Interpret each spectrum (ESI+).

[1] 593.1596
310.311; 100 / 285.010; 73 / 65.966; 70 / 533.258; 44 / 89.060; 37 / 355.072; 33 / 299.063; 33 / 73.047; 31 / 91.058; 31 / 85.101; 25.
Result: Reads as siloxane background ion. A better scan would help confirm this. (p = 0.93) The spectrum may be mixed. Elutes at 418 s. Collision energy 30.

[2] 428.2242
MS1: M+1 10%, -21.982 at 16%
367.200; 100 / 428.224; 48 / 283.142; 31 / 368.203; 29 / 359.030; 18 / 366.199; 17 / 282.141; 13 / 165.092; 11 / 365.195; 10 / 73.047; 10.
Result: By mass alone: 165.092 C10H13O2+. No formula scored well. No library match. Elutes at 422 s. Collision energy 30.

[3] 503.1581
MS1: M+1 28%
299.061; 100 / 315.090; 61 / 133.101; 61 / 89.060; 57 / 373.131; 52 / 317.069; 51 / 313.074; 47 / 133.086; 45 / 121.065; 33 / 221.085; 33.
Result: By mass alone: 133.086 C6H13O3+, 121.065 C8H9O+, 89.060 C4H9O2+. Commonly read as 133.086 (polyethylene glycol unit), 89.060 (polyethylene glycol unit), though other structures fit. No formula scored well. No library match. Elutes at 423 s. Collision energy 30.

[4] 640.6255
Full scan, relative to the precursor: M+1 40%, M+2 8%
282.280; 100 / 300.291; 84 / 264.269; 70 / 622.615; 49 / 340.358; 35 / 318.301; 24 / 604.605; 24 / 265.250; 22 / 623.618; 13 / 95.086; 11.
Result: Likely the lipid Cer 40:0;O3 (C40H81NO4, [M+H]+). (p = 0.75). Elutes at 436 s. Collision energy 30.
Fragment ions: 95.086 C7H11+; 264.269 C18H34N+; 282.280 C18H36NO+; 300.291 C18H38NO2+; 318.301 C18H40NO3+; 340.358 C22H46NO+; 604.605 C40H78NO2+ loss of 2 H2O; 622.615 C40H80NO3+ loss of H2O

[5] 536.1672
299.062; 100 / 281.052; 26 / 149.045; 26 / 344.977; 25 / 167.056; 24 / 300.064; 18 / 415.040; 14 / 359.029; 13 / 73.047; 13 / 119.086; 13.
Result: By mass alone: 149.045 C5H9O5+, 119.086 C9H11+. No formula scored well. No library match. The spectrum may be mixed. Elutes at 450 s. Collision energy 30.

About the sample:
Acquired on: Thermo Orbitrap Exploris 120
Material: sterilized milk culture
Group: thermophile
Method: positive ion mode
Strain: isolate BR2
Treatment: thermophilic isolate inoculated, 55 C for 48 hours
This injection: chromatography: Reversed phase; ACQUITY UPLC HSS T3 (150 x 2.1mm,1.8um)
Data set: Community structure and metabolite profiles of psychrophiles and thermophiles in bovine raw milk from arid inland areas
